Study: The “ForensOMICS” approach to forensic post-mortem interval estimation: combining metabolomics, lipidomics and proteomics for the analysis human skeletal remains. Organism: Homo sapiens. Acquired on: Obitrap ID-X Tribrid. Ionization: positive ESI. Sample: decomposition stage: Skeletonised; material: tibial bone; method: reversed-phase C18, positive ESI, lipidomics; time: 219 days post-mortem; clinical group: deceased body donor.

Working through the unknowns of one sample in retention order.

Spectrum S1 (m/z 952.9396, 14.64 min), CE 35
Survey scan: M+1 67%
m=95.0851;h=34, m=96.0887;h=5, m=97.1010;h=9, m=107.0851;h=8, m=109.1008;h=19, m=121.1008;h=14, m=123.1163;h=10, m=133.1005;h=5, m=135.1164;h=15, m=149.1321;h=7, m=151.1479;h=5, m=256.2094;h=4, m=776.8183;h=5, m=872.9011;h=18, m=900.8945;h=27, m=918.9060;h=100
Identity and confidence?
Fragments with one fitting formula: 149.1321 C11H17+, 135.1164 C10H15+, 123.1163 C9H15+, 121.1008 C9H13+, 109.1008 C8H13+, 107.0851 C8H11+, 97.1010 C7H13+, 95.0851 C7H11+. Formula: undetermined. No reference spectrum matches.

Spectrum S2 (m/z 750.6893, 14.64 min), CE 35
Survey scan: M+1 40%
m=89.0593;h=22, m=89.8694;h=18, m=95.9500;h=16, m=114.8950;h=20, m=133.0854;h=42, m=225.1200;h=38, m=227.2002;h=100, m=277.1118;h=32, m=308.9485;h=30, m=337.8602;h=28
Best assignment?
Fragments with one fitting formula: 89.0593 C4H9O2+. Often a marker: 89.0593 (polyethylene glycol unit); isomers are possible. Formula: undetermined. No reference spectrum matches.

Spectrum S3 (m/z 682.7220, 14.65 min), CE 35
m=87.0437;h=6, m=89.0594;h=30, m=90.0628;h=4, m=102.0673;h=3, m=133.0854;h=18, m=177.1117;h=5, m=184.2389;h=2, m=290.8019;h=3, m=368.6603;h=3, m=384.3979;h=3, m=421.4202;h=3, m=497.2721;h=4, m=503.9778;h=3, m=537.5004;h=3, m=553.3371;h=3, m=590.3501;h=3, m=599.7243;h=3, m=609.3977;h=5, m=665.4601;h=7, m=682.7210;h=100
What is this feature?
Fragments with one fitting formula: 89.0594 C4H9O2+, 87.0437 C4H7O2+. Often a marker: 89.0594 (polyethylene glycol unit); isomers are possible. Formula: undetermined. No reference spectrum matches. The spectrum may be mixed.

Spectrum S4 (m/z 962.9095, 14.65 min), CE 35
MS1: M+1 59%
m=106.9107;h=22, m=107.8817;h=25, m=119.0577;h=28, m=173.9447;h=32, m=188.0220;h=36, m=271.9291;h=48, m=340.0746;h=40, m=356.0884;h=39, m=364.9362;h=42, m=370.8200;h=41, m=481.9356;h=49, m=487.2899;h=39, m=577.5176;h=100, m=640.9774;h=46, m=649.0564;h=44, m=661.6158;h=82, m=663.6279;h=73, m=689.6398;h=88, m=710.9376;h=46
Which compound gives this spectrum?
The ion is C61H120NO6+.

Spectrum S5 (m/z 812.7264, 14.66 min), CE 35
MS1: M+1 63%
m=165.0906;h=2 C10H13O2+, m=529.4034;h=6 C37H53O2+, m=546.4297;h=1 C37H56NO2+, m=795.7000;h=33 C56H91O2+, m=812.7264;h=100 C56H94NO2+ precursor
Annotation?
Ion formula probably C56H94NO2+.

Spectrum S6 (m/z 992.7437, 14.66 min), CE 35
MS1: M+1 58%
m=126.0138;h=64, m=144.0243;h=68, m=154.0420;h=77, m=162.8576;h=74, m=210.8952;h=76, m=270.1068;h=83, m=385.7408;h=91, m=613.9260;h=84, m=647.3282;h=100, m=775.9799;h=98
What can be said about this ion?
The ion is C50H106NO17+. A better scan would help confirm this. Much of the strong signal is not assigned to this ion.

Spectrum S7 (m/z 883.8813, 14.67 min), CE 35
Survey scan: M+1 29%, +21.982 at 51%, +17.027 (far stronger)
m=95.0852;h=76 C7H11+, m=97.1009;h=23 C7H13+, m=97.1310;h=26, m=109.1008;h=40 C8H13+, m=123.1165;h=32 C9H15+, m=131.1496;h=33, m=261.0998;h=45, m=303.1283;h=38, m=592.9844;h=49, m=730.1754;h=43, m=745.7774;h=42 C51H101O2+, m=847.8615;h=55 C60H111O+, m=865.8716;h=100 C60H113O2+
Identity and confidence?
Ion formula probably C60H115O3+.

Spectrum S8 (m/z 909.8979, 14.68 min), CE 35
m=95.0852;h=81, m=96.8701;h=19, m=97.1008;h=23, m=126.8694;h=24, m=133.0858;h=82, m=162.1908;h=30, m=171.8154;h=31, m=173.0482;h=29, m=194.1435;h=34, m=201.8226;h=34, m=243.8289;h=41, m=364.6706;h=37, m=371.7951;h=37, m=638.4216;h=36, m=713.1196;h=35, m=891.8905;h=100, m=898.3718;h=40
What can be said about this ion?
Ion formula probably C57H117N2O5+. This ion alone may not settle the call. The spectrum may be mixed.

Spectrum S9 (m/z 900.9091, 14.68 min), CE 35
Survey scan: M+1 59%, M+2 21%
m=93.0694;h=10 C7H9+, m=95.0851;h=64 C7H11+, m=97.1008;h=36 C7H13+, m=105.0693;h=8 C8H9+, m=107.0850;h=8 C8H11+, m=109.1007;h=42 C8H13+, m=111.1163;h=18 C8H15+, m=121.1007;h=20 C9H13+, m=123.1163;h=25 C9H15+, m=125.1320;h=8 C9H17+, m=135.1163;h=18 C10H15+, m=137.1319;h=13 C10H17+, m=149.1321;h=9 C11H17+, m=151.1476;h=9 C11H19+, m=163.1477;h=6 C12H19+, m=177.1632;h=5 C13H21+, m=347.3308;h=6 C24H43O+, m=361.3463;h=6 C25H45O+, m=819.8663;h=43 C59H111+, m=829.8511;h=22 C60H109+, m=847.8606;h=76 C60H111O+, m=865.8713;h=100 C60H113O2+
What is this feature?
Ion formula probably C60H118NO3+.

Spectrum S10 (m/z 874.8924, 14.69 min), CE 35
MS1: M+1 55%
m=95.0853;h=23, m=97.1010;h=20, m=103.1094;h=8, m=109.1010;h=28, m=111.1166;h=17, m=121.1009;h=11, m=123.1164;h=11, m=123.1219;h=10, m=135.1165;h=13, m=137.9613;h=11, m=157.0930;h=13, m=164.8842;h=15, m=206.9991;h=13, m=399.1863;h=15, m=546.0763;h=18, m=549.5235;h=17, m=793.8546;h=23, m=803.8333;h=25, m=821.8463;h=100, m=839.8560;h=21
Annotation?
Losses from the precursor: H2O + NH3 to 839.8560. Fragments with one fitting formula: 135.1165 C10H15+, 123.1164 C9H15+, 121.1009 C9H13+, 111.1166 C8H15+, 109.1010 C8H13+, 97.1010 C7H13+, 95.0853 C7H11+. Formula: undetermined. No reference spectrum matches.

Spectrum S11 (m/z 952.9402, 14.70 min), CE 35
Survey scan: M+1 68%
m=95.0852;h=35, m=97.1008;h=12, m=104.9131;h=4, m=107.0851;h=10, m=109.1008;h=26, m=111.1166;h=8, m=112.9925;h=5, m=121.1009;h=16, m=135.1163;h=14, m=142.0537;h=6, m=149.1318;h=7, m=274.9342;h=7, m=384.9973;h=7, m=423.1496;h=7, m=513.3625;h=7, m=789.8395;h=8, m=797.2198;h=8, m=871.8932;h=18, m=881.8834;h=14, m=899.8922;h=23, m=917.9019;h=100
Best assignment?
Losses from the precursor: H2O + NH3 to 917.9019. Fragments with one fitting formula: 149.1318 C11H17+, 135.1163 C10H15+, 121.1009 C9H13+, 111.1166 C8H15+, 109.1008 C8H13+, 107.0851 C8H11+, 97.1008 C7H13+, 95.0852 C7H11+. Formula: undetermined. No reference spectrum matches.

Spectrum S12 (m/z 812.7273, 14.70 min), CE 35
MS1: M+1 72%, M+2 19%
m=165.0904;h=2 C10H13O2+, m=529.4032;h=6 C37H53O2+, m=795.6993;h=33 C56H91O2+, m=812.7260;h=100 C56H94NO2+ precursor
Best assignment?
Ion formula probably C56H94NO2+.

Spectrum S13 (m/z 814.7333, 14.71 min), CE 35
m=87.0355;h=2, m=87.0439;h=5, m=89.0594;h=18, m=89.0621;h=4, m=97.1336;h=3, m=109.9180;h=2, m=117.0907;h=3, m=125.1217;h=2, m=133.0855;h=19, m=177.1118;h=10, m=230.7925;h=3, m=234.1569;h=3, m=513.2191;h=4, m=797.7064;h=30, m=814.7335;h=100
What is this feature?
Losses from the precursor: NH3 to 797.7064. Fragments with one fitting formula: 117.0907 C6H13O2+, 89.0594 C4H9O2+, 87.0439 C4H7O2+. Often a marker: 89.0594 (polyethylene glycol unit); isomers are possible. Formula: undetermined. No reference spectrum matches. The spectrum may be mixed.

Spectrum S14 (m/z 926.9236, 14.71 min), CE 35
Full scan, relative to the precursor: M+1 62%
m=95.0851;h=46 C7H11+, m=97.1008;h=16 C7H13+, m=107.0852;h=7 C8H11+, m=109.1007;h=32 C8H13+, m=111.1163;h=11 C8H15+, m=121.1007;h=16 C9H13+, m=123.1164;h=15 C9H15+, m=125.1320;h=4 C9H17+, m=135.1164;h=17 C10H15+, m=137.1321;h=11 C10H17+, m=145.1007;h=6 C11H13+, m=149.1320;h=9 C11H17+, m=151.1478;h=4 C11H19+, m=165.0904;h=7 C10H13O2+, m=431.8795;h=4, m=483.4942;h=5, m=588.4684;h=5, m=845.8825;h=24 C61H113+, m=855.8660;h=5 C62H111+, m=873.8755;h=41 C62H113O+, m=891.8861;h=100 C62H115O2+, m=909.8958;h=6 C62H117O3+
Which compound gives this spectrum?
Ion formula probably C62H120NO3+.

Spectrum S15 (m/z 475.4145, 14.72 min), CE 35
m=96.8811;h=18, m=99.0605;h=18, m=107.0488;h=100 C7H7O+, m=149.0595;h=62 C9H9O2+, m=186.0146;h=18, m=284.1313;h=20, m=303.2418;h=18, m=304.3392;h=18
Identity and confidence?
Tentatively octadecyl 3-(3-tert-butyl-4-hydroxyphenyl)propanoate, CCCCCCCCCCCCCCCCCCOC(=O)CCc1ccc(O)c(C(C)(C)C)c1 or a related isomer (C31H54O3, [M+H]+). Class: Fatty Acyls. A better scan would help confirm this.
Possible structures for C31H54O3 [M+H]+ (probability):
- octadecyl 3-(3-tert-butyl-4-hydroxyphenyl)propanoate, CCCCCCCCCCCCCCCCCCOC(=O)CCc1ccc(O)c(C(C)(C)C)c1, p=0.66
- tetradecyl 3-(3,5-ditert-butyl-4-hydroxyphenyl)propanoate, CCCCCCCCCCCCCCOC(=O)CCc1cc(C(C)(C)C)c(O)c(C(C)(C)C)c1, p=0.04
- none of these, p=0.30

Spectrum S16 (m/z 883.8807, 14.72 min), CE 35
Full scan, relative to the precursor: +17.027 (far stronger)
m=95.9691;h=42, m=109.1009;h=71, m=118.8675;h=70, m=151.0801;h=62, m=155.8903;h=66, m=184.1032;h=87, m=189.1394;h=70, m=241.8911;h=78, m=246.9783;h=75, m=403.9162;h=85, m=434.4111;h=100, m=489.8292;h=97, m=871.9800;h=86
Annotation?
Ion formula probably C60H115O3+. A better scan would help confirm this. Much of the strong signal is not assigned to this ion.

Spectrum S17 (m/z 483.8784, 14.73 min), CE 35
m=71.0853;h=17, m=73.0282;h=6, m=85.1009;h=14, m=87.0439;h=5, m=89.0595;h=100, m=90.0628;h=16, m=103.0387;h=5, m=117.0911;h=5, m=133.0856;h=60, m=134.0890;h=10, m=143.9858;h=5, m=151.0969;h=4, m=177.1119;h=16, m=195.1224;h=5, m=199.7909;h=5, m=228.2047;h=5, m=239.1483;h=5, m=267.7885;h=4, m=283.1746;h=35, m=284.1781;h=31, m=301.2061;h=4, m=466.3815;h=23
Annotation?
Fragments with one fitting formula: 89.0595 C4H9O2+, 85.1009 C6H13+, 73.0282 C3H5O2+, 71.0853 C5H11+. Often a marker: 89.0595 (polyethylene glycol unit); isomers are possible. Formula: undetermined. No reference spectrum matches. The spectrum may be mixed.

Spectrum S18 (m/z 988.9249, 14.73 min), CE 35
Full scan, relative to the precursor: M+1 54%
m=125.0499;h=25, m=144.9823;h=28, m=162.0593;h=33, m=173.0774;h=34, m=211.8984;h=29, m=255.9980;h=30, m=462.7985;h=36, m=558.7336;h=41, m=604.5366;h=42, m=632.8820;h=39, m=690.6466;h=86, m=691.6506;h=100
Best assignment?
The ion is C63H122NO6+.

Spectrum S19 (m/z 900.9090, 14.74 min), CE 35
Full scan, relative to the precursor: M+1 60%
m=93.0696;h=7 C7H9+, m=95.0852;h=36 C7H11+, m=97.1008;h=28 C7H13+, m=107.0851;h=10 C8H11+, m=109.1008;h=31 C8H13+, m=111.1165;h=16 C8H15+, m=121.1008;h=13 C9H13+, m=123.1164;h=18 C9H15+, m=125.1320;h=6 C9H17+, m=135.1164;h=10 C10H15+, m=137.1320;h=14 C10H17+, m=149.1321;h=8 C11H17+, m=151.1475;h=5 C11H19+, m=175.1473;h=5 C13H19+, m=249.2580;h=5, m=320.8024;h=4, m=445.4405;h=5 C31H57O+, m=579.5859;h=5, m=819.8660;h=41 C59H111+, m=829.8516;h=24 C60H109+, m=847.8607;h=81 C60H111O+, m=865.8707;h=100 C60H113O2+
What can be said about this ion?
Ion formula probably C60H118NO3+.

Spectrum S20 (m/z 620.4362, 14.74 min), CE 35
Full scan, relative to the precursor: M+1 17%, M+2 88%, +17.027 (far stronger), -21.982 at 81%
m=89.0594;h=72 C4H9O2+, m=104.9953;h=23, m=121.0646;h=24 C8H9O+, m=133.0853;h=71, m=159.9661;h=24, m=177.0576;h=26 C13H7N+•, m=177.1115;h=38 C8H17O4+, m=179.8706;h=24, m=188.1353;h=27, m=227.1999;h=31 C14H27O2+, m=244.9138;h=24, m=277.2160;h=42 C18H29O2+, m=336.3609;h=26 C23H46N+, m=368.1828;h=29, m=450.5164;h=25, m=532.5946;h=23, m=539.7095;h=27, m=603.4091;h=56 C32H59O10+, m=620.4386;h=100 C32H62NO10+ precursor
What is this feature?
The ion is C32H62NO10+. Class: Benzene and substituted derivatives. A better scan would help confirm this.

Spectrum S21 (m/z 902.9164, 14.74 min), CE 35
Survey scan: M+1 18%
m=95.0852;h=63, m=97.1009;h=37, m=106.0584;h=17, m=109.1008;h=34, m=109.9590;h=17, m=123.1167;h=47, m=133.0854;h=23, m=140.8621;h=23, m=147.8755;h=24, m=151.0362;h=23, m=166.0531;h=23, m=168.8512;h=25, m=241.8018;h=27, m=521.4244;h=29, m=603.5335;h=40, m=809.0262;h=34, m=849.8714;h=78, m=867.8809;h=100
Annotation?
Ion formula probably C60H118NO3+. What was isolated is the M+2 isotope of that ion.

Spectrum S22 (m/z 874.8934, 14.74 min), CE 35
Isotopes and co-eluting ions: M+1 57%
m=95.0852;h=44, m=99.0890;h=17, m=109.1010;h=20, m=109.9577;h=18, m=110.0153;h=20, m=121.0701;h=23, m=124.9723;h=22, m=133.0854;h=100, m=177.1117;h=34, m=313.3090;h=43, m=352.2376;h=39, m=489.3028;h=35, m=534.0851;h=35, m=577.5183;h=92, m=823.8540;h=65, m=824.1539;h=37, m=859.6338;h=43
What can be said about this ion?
Fragments with one fitting formula: 109.1010 C8H13+, 95.0852 C7H11+. Formula: undetermined. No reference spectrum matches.
